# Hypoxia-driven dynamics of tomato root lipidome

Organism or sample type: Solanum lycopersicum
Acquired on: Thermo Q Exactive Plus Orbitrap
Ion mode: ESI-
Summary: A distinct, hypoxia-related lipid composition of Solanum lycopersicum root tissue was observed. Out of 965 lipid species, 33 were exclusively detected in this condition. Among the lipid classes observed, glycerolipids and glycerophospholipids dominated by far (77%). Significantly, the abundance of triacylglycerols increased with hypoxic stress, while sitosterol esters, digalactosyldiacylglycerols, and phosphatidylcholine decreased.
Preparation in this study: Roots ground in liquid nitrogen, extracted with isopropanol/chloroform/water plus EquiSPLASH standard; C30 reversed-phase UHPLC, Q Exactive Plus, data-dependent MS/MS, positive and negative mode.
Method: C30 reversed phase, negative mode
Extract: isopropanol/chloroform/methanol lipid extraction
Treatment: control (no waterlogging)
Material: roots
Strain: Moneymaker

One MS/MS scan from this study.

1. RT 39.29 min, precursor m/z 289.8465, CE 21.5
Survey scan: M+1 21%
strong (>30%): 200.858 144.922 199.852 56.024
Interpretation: Likely inorganic or metal-containing ion. Confidence 0.80.
